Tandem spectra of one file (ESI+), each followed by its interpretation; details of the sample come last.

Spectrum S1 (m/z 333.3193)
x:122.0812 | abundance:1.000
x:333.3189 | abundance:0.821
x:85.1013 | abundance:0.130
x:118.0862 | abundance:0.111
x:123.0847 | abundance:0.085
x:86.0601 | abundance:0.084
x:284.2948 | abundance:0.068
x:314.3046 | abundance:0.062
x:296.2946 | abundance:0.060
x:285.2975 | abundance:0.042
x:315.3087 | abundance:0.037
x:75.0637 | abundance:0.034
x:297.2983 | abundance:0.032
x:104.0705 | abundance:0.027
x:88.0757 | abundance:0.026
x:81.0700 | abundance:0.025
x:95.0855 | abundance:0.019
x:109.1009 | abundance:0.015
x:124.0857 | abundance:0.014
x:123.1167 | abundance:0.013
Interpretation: C19H42NO3+; most likely C19H41NO3 as [M+H]+. No structure assigned. What was isolated is the M+1 isotope of that ion. (p = 0.72). Observed at 5.8 min.

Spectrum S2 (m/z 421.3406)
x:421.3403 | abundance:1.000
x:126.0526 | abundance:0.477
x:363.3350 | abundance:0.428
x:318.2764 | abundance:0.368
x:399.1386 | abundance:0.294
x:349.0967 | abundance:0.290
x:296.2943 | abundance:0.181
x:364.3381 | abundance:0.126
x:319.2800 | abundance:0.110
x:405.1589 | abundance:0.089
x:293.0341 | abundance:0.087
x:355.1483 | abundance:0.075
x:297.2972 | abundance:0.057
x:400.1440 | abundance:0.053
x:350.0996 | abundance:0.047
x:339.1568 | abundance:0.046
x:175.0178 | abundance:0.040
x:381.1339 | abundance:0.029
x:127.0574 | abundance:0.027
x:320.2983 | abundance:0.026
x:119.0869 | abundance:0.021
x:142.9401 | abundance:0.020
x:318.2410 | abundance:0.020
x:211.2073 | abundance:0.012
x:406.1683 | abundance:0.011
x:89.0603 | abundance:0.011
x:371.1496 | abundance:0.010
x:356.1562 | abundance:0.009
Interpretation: C23H46N2NaO3+; most likely C23H46N2O3 as [M+Na]+. No structure assigned. Class: Carboxylic acids and derivatives. (p = 0.84). Observed at 5.8 min.
Chance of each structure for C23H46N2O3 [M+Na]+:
  pendecamaine, CCCCCCCCCCCCCCCC(=O)NCCC[N+](C)(C)CC(=O)[O-]: 0.46
  CCCCCCCCC(CCCCCC)C([O-])=NCCC[N+](C)(C)CC(=O)O: 0.05
  none of these: 0.49
Peak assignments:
  421.3403 C23H46N2NaO3+ (precursor)
  318.2764 C19H37NNaO+ loss of C4H9NO2
  318.2410 C18H33NNaO2+ loss of C5H13NO
  296.2943 C19H38NO+ loss of C4H8NNaO2
  126.0526 C4H9NNaO2+

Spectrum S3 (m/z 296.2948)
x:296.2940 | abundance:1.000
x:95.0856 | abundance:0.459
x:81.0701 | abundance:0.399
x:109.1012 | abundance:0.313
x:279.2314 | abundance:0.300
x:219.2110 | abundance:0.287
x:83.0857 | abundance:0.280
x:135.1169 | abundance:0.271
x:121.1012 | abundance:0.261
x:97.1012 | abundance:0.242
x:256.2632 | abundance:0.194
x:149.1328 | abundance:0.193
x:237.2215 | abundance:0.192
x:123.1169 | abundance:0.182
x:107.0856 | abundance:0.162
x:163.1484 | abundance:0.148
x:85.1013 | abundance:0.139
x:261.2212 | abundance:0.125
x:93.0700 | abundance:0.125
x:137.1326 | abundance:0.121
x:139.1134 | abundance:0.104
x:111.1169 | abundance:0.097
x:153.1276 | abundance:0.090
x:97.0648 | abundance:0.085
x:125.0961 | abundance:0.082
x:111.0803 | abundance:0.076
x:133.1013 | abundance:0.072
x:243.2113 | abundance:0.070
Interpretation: Ion formula probably C19H38NO+. This scan alone may not settle the call. (p = 0.71). Observed at 5.9 min.
Peak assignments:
  296.2940 C19H38NO+ (precursor)
  256.2632 C16H34NO+ loss of C3H4
  237.2215 C16H29O+ loss of C3H9N
  219.2110 C16H27+ loss of C3H11NO
  153.1276 C10H17O+ loss of C9H21N
  149.1328 C11H17+ loss of C8H21NO
  137.1326 C10H17+ loss of C9H21NO
  133.1013 C10H13+ loss of C9H25NO
  125.0961 C8H13O+ loss of C11H25N
  111.1169 C8H15+ loss of C11H23NO
  111.0803 C7H11O+ loss of C12H27N
  109.1012 C8H13+ loss of C11H25NO
  107.0856 C8H11+ loss of C11H27NO
  97.1012 C7H13+ loss of C12H25NO
  97.0648 C6H9O+ loss of C13H29N
  95.0856 C7H11+
  93.0700 C7H9+
  85.1013 C6H13+
  83.0857 C6H11+
  81.0701 C6H9+

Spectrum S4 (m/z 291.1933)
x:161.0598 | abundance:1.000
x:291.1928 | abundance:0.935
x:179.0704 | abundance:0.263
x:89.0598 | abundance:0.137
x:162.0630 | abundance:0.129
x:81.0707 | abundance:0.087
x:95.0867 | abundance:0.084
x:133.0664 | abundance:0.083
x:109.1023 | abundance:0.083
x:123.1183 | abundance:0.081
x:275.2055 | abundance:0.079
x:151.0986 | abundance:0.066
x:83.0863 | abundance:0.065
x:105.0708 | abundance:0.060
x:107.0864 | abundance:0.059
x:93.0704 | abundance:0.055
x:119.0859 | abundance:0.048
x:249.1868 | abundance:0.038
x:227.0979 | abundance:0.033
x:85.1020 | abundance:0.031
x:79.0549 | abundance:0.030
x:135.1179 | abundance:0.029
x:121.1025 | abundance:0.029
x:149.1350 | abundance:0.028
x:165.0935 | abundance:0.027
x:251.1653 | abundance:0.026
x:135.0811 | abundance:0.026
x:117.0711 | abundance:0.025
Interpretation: Small ions: 109.1023 C8H13+, 107.0864 C8H11+, 93.0704 C7H9+, 89.0598 C4H9O2+, 83.0863 C6H11+, 81.0707 C6H9+. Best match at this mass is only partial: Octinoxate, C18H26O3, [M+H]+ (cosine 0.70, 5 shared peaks). Observed at 5.9 min.

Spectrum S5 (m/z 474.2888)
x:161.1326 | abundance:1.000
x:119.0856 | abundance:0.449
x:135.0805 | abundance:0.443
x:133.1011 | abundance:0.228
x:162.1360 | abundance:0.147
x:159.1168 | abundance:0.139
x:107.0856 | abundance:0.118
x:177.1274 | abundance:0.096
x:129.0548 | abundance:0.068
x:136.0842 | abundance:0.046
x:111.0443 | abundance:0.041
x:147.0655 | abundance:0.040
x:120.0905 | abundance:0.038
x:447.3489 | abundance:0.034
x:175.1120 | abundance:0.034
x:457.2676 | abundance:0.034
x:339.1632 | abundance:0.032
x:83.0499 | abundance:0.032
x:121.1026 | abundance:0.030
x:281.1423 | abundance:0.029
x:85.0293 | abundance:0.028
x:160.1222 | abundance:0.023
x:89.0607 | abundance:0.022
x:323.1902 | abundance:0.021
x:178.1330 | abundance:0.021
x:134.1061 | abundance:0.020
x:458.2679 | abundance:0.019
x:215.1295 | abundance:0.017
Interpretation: C27H40NO6+; most likely C27H36O6 as [M+NH4]+. No structure assigned. (p = 0.82). Observed at 5.9 min.
Peak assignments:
  177.1274 C12H17O+
  161.1326 C12H17+
  159.1168 C12H15+
  147.0655 C6H11O4+
  135.0805 C9H11O+
  133.1011 C10H13+
  129.0548 C6H9O3+
  119.0856 C9H11+
  111.0443 C6H7O2+
  107.0856 C8H11+

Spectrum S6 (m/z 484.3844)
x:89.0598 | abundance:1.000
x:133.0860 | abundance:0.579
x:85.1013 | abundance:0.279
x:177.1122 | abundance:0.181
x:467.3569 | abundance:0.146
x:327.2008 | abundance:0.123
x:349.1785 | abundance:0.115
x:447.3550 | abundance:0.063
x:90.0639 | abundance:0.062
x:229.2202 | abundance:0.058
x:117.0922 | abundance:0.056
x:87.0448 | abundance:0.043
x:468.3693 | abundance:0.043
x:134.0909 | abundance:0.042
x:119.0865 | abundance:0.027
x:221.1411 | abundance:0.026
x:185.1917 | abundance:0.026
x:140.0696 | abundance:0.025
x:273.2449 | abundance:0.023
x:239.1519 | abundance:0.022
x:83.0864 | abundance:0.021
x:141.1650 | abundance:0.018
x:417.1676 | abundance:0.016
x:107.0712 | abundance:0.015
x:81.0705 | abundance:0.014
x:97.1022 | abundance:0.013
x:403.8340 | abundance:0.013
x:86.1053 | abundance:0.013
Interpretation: Tentatively CCCCCCCCCCOCCOCCOCCOCCOCCOCCOCCO or a related isomer (C24H50O8, [M+NH4]+). (p = 0.65). Observed at 5.9 min.
Chance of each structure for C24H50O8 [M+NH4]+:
  CCCCCCCCCCOCCOCCOCCOCCOCCOCCOCCO: 0.65
  none of these: 0.35
Peak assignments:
  467.3569 C24H51O8+ loss of NH3
  327.2008 C14H31O8+ loss of C10H23N
  177.1122 C8H17O4+
  133.0860 C6H13O3+
  89.0598 C4H9O2+
  87.0448 C4H7O2+
  85.1013 C6H13+

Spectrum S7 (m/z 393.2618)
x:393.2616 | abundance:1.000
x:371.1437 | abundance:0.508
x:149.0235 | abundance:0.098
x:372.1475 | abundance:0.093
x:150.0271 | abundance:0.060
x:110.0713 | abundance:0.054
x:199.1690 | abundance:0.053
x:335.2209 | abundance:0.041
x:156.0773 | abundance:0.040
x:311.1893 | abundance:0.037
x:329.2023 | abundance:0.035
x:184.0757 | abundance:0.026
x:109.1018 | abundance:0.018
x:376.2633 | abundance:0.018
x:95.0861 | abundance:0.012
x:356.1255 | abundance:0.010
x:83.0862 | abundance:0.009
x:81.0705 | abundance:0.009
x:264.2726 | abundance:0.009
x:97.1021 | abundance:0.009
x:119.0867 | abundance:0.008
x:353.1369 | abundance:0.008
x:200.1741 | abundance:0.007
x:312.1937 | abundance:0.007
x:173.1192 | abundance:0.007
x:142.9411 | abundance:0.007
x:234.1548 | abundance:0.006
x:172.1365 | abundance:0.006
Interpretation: Ion formula probably C21H38NaO5+. This ion alone may not settle the call. Observed at 5.9 min.

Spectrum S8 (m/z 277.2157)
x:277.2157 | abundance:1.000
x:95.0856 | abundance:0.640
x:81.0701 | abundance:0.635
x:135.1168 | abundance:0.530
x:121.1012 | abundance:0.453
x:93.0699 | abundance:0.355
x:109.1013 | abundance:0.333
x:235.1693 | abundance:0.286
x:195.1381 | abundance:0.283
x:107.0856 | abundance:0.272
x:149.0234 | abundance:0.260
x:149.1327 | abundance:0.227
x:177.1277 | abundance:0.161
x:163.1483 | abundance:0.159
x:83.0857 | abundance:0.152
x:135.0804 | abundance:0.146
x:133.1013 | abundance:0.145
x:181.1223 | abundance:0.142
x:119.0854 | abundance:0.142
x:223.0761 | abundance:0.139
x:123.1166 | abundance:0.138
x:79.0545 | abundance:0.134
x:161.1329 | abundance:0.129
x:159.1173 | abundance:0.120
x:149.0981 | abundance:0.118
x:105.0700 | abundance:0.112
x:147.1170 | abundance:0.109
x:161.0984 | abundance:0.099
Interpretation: Ion formula probably C16H30NaO2+. This ion alone may not settle the call. (p = 0.79). Observed at 5.9 min.
Peak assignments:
  277.2157 C16H30NaO2+ (precursor)
  163.1483 C12H19+ loss of C4H11NaO2
  149.1327 C11H17+ loss of C5H13NaO2
  147.1170 C11H15+ loss of C5H15NaO2
  133.1013 C10H13+ loss of C6H17NaO2
  119.0854 C9H11+ loss of C7H19NaO2
  109.1013 C8H13+ loss of C8H17NaO2
  107.0856 C8H11+ loss of C8H19NaO2
  105.0700 C8H9+ loss of C8H21NaO2
  95.0856 C7H11+ loss of C9H19NaO2
  93.0699 C7H9+ loss of C9H21NaO2
  83.0857 C6H11+ loss of C10H19NaO2
  81.0701 C6H9+ loss of C10H21NaO2
  79.0545 C6H7+ loss of C10H23NaO2

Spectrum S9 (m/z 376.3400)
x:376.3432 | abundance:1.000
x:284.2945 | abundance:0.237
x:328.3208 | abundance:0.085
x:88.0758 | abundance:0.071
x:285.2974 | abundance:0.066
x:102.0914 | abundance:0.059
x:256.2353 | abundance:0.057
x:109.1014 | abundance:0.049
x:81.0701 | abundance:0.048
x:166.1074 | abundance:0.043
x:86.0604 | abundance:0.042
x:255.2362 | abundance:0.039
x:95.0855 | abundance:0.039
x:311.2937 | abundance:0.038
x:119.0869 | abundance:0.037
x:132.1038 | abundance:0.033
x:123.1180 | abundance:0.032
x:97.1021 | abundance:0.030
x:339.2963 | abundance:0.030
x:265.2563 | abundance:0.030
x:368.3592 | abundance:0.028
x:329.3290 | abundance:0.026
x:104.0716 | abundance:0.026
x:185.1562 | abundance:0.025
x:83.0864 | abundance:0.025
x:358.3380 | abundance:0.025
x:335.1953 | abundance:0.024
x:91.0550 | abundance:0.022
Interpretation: Ion formula probably C21H46NO4+. This scan alone may not settle the call. (p = 0.70). Observed at 5.9 min.
Peak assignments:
  376.3432 C21H46NO4+ (precursor)
  328.3208 C20H42NO2+ loss of CH4O2
  311.2937 C20H39O2+ loss of CH7NO2
  284.2945 C18H38NO+ loss of C3H8O3
  166.1074 C6H16NO4+
  109.1014 C8H13+
  104.0716 C4H10NO2+
  102.0914 C5H12NO+
  97.1021 C7H13+
  95.0855 C7H11+
  91.0550 C7H7+
  88.0758 C4H10NO+
  86.0604 C4H8NO+
  83.0864 C6H11+
  81.0701 C6H9+

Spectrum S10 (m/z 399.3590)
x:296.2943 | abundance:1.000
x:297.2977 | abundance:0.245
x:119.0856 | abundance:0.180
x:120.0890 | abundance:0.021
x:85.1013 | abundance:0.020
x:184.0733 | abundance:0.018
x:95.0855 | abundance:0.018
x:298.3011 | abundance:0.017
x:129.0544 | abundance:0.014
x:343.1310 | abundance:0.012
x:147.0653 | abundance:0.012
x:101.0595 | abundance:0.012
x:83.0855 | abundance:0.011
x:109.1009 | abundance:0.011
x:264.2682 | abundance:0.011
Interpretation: [M+H]+ of C23H46N2O3; probably pendecamaine, CCCCCCCCCCCCCCCC(=O)NCCC[N+](C)(C)CC(=O)[O-] or a near isomer. (p = 0.79). Observed at 5.9 min.
Chance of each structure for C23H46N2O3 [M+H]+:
  pendecamaine, CCCCCCCCCCCCCCCC(=O)NCCC[N+](C)(C)CC(=O)[O-]: 0.79
  none of these: 0.21
Peak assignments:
  296.2943 C19H38NO+ loss of C4H9NO2
  119.0856 C9H11+

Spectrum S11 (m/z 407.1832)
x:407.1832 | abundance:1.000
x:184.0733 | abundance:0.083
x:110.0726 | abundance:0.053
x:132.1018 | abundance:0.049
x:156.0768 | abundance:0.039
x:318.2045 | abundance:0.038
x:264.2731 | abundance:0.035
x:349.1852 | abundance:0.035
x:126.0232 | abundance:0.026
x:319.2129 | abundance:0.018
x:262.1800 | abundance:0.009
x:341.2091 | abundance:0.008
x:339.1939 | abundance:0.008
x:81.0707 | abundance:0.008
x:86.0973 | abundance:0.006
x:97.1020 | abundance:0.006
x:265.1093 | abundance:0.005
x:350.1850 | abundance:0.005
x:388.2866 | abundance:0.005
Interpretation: Small ions: 97.1020 C7H13+, 86.0973 C5H12N+, 81.0707 C6H9+. Observed at 5.9 min.

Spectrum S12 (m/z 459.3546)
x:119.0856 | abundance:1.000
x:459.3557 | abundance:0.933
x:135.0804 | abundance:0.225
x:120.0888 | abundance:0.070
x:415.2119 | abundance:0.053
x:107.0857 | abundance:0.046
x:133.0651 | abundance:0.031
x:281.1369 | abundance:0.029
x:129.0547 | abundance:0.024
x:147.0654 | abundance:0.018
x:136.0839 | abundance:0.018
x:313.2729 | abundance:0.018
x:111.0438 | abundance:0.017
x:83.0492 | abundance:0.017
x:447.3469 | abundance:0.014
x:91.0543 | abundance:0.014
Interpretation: Small ions: 119.0856 C9H11+. Candidate ion formulas, none certain: C23H47N4O5+ 0.24. Observed at 5.9 min.

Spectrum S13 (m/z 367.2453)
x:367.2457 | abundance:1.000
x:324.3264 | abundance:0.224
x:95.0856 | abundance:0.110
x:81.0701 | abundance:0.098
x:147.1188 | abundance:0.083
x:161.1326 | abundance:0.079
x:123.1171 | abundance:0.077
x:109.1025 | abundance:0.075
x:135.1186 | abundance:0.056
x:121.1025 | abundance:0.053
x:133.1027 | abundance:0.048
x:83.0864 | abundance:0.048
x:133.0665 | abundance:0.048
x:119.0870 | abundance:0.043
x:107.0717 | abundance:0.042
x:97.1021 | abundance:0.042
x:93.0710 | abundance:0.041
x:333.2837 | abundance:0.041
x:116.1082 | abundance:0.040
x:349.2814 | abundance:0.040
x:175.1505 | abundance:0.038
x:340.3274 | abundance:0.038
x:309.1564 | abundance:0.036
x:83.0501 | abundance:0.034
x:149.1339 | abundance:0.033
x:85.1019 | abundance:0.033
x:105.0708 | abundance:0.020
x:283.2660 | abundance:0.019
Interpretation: Ion formula probably C19H36NaO5+. This scan alone may not settle the call. Observed at 6.0 min.

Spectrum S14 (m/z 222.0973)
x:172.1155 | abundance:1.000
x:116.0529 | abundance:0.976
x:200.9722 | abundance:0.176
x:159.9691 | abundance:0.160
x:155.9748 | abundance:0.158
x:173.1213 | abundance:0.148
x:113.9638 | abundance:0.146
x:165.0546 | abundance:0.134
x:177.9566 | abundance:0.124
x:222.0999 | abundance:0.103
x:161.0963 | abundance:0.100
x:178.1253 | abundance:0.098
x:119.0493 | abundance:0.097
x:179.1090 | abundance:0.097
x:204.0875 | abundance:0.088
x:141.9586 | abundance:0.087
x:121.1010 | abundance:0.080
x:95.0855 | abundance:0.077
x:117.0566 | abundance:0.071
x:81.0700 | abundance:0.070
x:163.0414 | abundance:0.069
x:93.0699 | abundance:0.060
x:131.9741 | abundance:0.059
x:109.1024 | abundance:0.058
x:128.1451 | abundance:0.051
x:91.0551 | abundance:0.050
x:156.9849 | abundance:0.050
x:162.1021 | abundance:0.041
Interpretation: Ion formula probably C9H20NOS2+. The call may need more than this one scan. (p = 0.64). Observed at 6.0 min.
Chance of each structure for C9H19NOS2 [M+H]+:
  hydroxy N,N-dibutylcarbamodithioate, CCCCN(CCCC)C(=S)SO: 0.25
  none of these: 0.75
Peak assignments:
  222.0999 C9H20NOS2+ (precursor)
  204.0875 C9H18NS2+ loss of H2O
  178.1253 C8H20NOS+ loss of CS
  172.1155 C9H18NS+ loss of H2OS
  116.0529 C5H10NS+ loss of C4H10OS
  95.0855 C7H11+ loss of C2H9NOS2
  93.0699 C7H9+ loss of C2H11NOS2
  91.0551 C7H7+ loss of C2H13NOS2
  81.0700 C6H9+ loss of C3H11NOS2

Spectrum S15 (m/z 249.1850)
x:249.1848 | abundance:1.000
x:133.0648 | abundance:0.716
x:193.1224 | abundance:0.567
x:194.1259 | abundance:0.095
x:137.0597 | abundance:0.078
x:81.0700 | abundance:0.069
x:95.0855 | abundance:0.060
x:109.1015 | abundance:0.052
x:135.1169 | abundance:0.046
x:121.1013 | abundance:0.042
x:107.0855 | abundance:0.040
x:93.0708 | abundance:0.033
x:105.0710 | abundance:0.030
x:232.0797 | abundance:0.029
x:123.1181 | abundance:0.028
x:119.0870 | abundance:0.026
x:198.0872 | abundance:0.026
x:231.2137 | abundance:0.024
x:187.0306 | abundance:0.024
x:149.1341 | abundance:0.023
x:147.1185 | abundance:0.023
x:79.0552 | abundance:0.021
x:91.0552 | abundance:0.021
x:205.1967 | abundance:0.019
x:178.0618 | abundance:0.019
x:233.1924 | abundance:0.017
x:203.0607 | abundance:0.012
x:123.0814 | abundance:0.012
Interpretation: [M+H]+ of C16H24O2; best candidate, uncertain: 3',5'-Bis(tert-butyl)-4'-hydroxyacetophenone, CC(=O)c1cc(C(C)(C)C)c(O)c(C(C)(C)C)c1. (p = 0.55). Observed at 6.0 min.
Chance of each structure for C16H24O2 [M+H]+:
  3',5'-Bis(tert-butyl)-4'-hydroxyacetophenone, CC(=O)c1cc(C(C)(C)C)c(O)c(C(C)(C)C)c1: 0.55
  2,5-bis(3-methylbutyl)cyclohexa-2,5-diene-1,4-dione, CC(C)CCC1=CC(=O)C(CCC(C)C)=CC1=O: 0.05
  1-(3,5-dibutyl-4-hydroxyphenyl)ethanone, CCCCc1cc(C(C)=O)cc(CCCC)c1O: 0.03
  none of these: 0.37
Peak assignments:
  249.1848 C16H25O2+ (precursor)
  193.1224 C12H17O2+ loss of C4H8
  137.0597 C8H9O2+ loss of C8H16
  133.0648 C9H9O+ loss of C7H16O
  109.1015 C8H13+ loss of C8H12O2
  107.0855 C8H11+ loss of C8H14O2
  105.0710 C8H9+ loss of C8H16O2
  95.0855 C7H11+ loss of C9H14O2
  93.0708 C7H9+ loss of C9H16O2
  81.0700 C6H9+ loss of C10H16O2

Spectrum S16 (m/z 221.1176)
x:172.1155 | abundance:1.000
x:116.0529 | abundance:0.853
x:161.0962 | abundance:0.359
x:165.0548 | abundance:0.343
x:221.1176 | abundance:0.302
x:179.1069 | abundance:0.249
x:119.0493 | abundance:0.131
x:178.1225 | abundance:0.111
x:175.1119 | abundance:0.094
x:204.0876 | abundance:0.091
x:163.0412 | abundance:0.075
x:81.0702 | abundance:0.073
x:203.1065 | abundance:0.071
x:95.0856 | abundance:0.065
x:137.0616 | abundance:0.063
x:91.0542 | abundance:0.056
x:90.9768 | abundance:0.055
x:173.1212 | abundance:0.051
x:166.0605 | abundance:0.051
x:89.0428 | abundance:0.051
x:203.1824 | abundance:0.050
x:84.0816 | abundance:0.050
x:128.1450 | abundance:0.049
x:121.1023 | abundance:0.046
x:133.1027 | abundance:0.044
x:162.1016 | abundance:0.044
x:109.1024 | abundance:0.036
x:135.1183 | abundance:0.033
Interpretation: Ion formula probably C13H17O3+. This scan alone may not settle the call. Some main peaks are unassigned, so the spectrum may be mixed. Observed at 6.0 min.

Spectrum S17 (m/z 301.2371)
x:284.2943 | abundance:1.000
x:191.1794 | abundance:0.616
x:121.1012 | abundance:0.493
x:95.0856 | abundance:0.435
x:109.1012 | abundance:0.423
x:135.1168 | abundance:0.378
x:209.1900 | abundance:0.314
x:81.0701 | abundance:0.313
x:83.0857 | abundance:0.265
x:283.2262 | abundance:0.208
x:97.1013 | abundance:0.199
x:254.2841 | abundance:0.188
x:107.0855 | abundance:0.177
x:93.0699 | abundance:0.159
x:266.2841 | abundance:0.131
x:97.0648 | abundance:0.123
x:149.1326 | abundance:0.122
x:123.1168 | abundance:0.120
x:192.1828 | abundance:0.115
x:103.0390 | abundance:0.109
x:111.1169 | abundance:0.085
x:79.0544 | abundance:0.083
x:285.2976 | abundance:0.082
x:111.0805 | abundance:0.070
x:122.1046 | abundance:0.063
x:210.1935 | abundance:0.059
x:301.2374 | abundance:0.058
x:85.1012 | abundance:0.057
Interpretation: Ion formula C17H33O4+; adduct and structure open. (p = 0.99). Observed at 6.0 min.
Peak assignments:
  301.2374 C17H33O4+ (precursor)
  283.2262 C17H31O3+ loss of H2O
  209.1900 C14H25O+ loss of C3H8O3
  191.1794 C14H23+ loss of C3H10O4
  149.1326 C11H17+ loss of C6H16O4
  111.1169 C8H15+ loss of C9H18O4
  111.0805 C7H11O+ loss of C10H22O3
  109.1012 C8H13+ loss of C9H20O4
  107.0855 C8H11+ loss of C9H22O4
  103.0390 C4H7O3+ loss of C13H26O
  97.1013 C7H13+
  97.0648 C6H9O+
  95.0856 C7H11+
  93.0699 C7H9+
  85.1012 C6H13+
  83.0857 C6H11+
  81.0701 C6H9+
  79.0544 C6H7+

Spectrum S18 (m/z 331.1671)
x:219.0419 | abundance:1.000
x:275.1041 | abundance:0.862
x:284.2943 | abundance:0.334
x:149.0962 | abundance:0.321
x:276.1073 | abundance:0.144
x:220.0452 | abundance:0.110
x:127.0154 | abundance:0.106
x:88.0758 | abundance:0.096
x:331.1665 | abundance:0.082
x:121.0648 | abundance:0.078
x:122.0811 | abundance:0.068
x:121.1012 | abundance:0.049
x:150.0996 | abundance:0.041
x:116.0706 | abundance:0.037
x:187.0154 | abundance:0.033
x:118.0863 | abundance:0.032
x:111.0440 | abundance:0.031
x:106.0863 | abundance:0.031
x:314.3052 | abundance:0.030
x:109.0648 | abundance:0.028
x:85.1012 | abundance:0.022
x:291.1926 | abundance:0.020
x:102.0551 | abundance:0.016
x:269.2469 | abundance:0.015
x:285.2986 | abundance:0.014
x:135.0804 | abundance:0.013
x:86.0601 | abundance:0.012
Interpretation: [M+H]+ of C16H27O5P; best candidate, uncertain: (3,5-ditert-butyl-4-hydroxyphenyl) dimethyl phosphate, COP(=O)(OC)Oc1cc(C(C)(C)C)c(O)c(C(C)(C)C)c1. (p = 0.55). Observed at 6.0 min.
Chance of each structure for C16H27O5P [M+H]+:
  (3,5-ditert-butyl-4-hydroxyphenyl) dimethyl phosphate, COP(=O)(OC)Oc1cc(C(C)(C)C)c(O)c(C(C)(C)C)c1: 0.55
  none of these: 0.45
Peak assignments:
  331.1665 C16H28O5P+ (precursor)
  275.1041 C12H20O5P+ loss of C4H8
  219.0419 C8H12O5P+ loss of C8H16
  149.0962 C10H13O+ loss of C6H15O4P
  127.0154 C2H8O4P+
  121.0648 C8H9O+

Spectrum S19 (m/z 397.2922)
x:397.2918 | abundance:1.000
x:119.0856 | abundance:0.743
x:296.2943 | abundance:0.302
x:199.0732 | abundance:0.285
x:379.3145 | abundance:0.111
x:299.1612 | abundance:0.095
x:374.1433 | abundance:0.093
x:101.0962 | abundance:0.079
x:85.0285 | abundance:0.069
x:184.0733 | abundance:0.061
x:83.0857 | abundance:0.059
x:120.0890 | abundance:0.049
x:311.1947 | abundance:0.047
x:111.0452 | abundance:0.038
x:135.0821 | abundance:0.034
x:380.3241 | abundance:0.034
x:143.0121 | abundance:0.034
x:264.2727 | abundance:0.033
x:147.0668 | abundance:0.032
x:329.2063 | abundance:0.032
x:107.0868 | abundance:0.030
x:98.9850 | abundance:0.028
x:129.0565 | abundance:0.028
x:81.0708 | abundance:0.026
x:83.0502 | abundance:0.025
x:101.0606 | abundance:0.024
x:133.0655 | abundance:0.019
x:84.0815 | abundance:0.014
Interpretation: Ion formula C21H42NaO5+; adduct and structure open. This ion alone may not settle the call. Observed at 6.0 min.

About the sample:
Organisms in the study include: Homo sapiens, Propionibacterium acnes
MS platform: Q Exactive
Preparation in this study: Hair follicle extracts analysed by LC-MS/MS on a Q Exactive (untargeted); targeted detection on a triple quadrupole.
Title: hair follicles propimycin detection
